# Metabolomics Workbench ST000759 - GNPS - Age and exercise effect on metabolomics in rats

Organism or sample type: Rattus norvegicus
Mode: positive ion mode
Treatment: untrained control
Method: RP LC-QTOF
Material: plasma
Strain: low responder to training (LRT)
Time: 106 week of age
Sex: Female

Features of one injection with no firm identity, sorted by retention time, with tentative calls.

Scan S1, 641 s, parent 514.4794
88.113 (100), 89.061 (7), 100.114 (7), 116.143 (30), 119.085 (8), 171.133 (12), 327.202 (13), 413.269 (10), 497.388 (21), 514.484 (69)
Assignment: Small ions: 116.143 C7H18N+, 89.061 C4H9O2+.

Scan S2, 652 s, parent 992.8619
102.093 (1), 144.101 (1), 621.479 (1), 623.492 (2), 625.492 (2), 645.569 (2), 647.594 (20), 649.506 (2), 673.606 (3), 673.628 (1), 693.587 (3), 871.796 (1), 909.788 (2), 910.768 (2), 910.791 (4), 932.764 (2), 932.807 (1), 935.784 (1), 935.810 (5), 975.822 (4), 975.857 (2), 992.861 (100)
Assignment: Tentative composition C64H114NO6+.

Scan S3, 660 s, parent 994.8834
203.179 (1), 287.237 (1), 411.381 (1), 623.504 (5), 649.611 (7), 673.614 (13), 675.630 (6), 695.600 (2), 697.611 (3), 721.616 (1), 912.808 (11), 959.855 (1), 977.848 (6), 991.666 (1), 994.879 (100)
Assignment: Tentative composition C64H116NO6+. (p = 0.78).
Peak formulas, by exact mass: 994.879: precursor; 912.808: C58H106NO6+ (loss of C6H10); 721.616: C48H81O4+; 697.611: C46H81O4+; 695.600: C46H79O4+; 675.630: C44H83O4+; 673.614: C44H81O4+; 649.611: C42H81O4+; 623.504: C41H67O4+; 287.237: C20H31O+; 203.179: C15H23+

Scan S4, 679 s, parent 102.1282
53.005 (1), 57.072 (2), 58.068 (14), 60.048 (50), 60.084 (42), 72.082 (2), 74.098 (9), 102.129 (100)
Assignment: Tentative composition C6H16N+. Much of the strong signal is not assigned to this ion.

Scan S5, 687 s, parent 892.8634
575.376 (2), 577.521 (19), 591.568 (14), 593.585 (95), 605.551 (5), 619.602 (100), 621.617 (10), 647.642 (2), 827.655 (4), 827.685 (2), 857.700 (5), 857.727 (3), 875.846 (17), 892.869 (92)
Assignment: Tentative composition C57H114NO5+. A better scan would help confirm this.

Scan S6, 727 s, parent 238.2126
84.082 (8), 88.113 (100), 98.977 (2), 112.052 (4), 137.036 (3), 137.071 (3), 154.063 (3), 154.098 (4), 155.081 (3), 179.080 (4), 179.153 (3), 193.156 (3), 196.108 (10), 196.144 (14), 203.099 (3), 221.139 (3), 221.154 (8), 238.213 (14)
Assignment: Small ions: 88.113 C5H14N+.

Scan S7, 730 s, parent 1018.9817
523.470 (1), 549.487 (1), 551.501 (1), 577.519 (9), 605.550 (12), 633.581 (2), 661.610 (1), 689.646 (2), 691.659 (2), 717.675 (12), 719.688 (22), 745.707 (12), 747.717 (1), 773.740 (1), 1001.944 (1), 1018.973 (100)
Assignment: Ion formula C65H128NO6+; adduct and structure open. Class: Glycerolipids. (p = 0.99).
Peak formulas, by exact mass: 1018.973: precursor; 773.740: C51H97O4+; 745.707: C49H93O4+; 717.675: C47H89O4+; 691.659: C45H87O4+; 689.646: C45H85O4+; 633.581: C41H77O4+; 605.550: C39H73O4+; 577.519: C37H69O4+

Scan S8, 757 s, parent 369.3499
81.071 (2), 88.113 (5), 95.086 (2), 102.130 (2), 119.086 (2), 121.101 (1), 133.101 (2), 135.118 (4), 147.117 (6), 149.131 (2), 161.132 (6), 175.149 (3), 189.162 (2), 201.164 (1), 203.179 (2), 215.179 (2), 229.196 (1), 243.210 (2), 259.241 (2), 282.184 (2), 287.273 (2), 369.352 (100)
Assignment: Tentative composition C27H45+. (p = 0.80).
Peak formulas, by exact mass: 369.352: precursor; 287.273: C21H35+ (loss of C6H10); 259.241: C19H31+; 243.210: C18H27+; 229.196: C17H25+; 215.179: C16H23+; 203.179: C15H23+; 201.164: C15H21+; 175.149: C13H19+; 161.132: C12H17+; 147.117: C11H15+; 133.101: C10H13+; 121.101: C9H13+; 119.086: C9H11+; 95.086: C7H11+; 81.071: C6H9+
